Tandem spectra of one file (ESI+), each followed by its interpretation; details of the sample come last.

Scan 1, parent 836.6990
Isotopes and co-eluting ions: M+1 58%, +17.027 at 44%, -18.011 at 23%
vs > 60 % | 801.657	537.409	536.405	95.086 [C7H11+]
s 25–60 % | 605.544	535.402 [C32H55O6+]	507.443 [C32H59O4+]	253.144 [C14H21O4+]	227.128 [C12H19O4+]	133.086	121.101	109.101 [C8H13+]	107.086 [C8H11+]	89.060
Annotation: Composition C50H94NO8+; not identified further. Likely class: Glycerolipids. Estimated probability 0.92. tR 9.3 min. Energy setting: 35.

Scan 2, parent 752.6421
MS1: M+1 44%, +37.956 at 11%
vs > 60 % | 479.375 [C29H51O5+]	453.359 [C27H49O5+]
s 25–60 % | 577.521 [C37H69O4+ (loss of C8H17NO3)]	95.085 [C7H11+]
m 5–25 % | 159.102 [C8H15O3+]	109.101 [C8H13+]
w ≤ 5 % | 563.506 [C36H67O4+ (loss of C9H19NO3)]	551.505	549.490	493.391 [C30H53O5+]	481.390	313.274	265.253	121.101
Annotation: Best ion formula, uncertain: C45H86NO7+. tR 9.3 min. Energy setting: 35.

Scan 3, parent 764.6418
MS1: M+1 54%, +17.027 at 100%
vs > 60 % | 577.521 [C37H69O4+ (loss of C9H17NO3)]	493.391 [C30H53O5+]
s 25–60 % | 467.374 [C28H51O5+]
m 5–25 % | 551.505 [C35H67O4+]	549.489 [C35H65O4+]	510.417 [C30H56NO5+]	482.386 [C28H52NO5+]	475.380 [C30H51O4+]	466.363	313.274 [C19H37O3+]	170.118 [C9H16NO2+]	137.096 [C9H13O+]	109.101 [C8H13+]	95.086 [C7H11+]
Annotation: Best ion formula, uncertain: C46H86NO7+. tR 9.3 min. Energy setting: 35.

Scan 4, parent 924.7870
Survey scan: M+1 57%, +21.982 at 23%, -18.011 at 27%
vs > 60 % | 577.521 [C37H69O4+]	493.391 [C30H53O5+]
s 25–60 % | 615.500	533.422	467.375 [C28H51O5+]
m 5–25 % | 871.740 [C55H99O7+ (loss of 2 H2O + NH3)]	747.616	633.510	589.484	507.406 [C31H55O5+]	491.375 [C30H51O5+]	277.217 [C18H29O2+]	109.101 [C8H13+]	95.086 [C7H11+]
Annotation: Best ion formula, uncertain: C55H106NO9+. tR 9.3 min. Energy setting: 35.

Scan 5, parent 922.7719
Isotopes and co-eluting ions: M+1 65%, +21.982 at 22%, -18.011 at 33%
vs > 60 % | 577.520 [C37H69O4+]
s 25–60 % | 631.494	615.499	605.478 [C37H65O6+]	591.499 [C37H67O5+]	275.201 [C18H27O2+]
m 5–25 % | 869.722 [C55H97O7+ (loss of 2 H2O + NH3)]	613.484	587.468	575.504 [C37H67O4+]	493.390 [C30H53O5+]	293.211 [C18H29O3+]	109.101 [C8H13+]	95.085 [C7H11+]
Annotation: Likely formula C55H100O9 ([M+NH4]+, ion C55H104NO9+). Likely class: Glycerolipids. Estimated probability 0.80. tR 9.3 min. Energy setting: 35.

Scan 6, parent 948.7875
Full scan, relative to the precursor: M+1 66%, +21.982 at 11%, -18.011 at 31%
vs > 60 % | 631.495 [C39H67O6+]	603.536 [C39H71O4+]
s 25–60 % | 617.516 [C39H69O5+]	615.500 [C39H67O5+]	613.484	577.521 [C37H69O4+]	493.391 [C30H53O5+]	339.291 [C21H39O3+]	275.201 [C18H27O2+]	95.086 [C7H11+]
m 5–25 % | 601.521 [C39H69O4+]	549.417 [C33H57O6+]	293.212 [C18H29O3+]	277.217 [C18H29O2+]
Annotation: Best ion formula, uncertain: C57H106NO9+. tR 9.3 min. Energy setting: 35.

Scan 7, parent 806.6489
vs > 60 % | 601.517 [C37H70NaO4+]	577.518	533.417 [C31H58NaO5+]	509.386 [C30H53O6+]	507.401 [C29H56NaO5+]	507.367 [C28H52NaO6+]	506.392	505.391
s 25–60 % | 603.532	547.476	493.426 [C31H57O4+]	125.096 [C8H13O+]	109.101 [C8H13+]	95.086 [C7H11+]
Annotation: Probably HexCer 40:1;O2, C46H89NO8, as [M+Na]+. Another ion of the same compound would help confirm this. Estimated probability 0.85. tR 9.3 min. Energy setting: 35.

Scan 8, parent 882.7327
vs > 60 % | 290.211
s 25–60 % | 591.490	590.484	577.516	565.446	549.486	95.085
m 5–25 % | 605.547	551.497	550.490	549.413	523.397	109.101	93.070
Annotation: Fragments with one fitting formula: 109.101 C8H13+, 95.085 C7H11+, 93.070 C7H9+. tR 9.3 min. Energy setting: 35.

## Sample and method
Organism or sample type: Homo sapiens
Mass spectrometer: Obitrap ID-X Tribrid
Material: tibial bone
Decomposition stage: Fresh
Method: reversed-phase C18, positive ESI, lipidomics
Clinical group: deceased body donor
Time: 2-10 days (fresh, pre-placement)
Study: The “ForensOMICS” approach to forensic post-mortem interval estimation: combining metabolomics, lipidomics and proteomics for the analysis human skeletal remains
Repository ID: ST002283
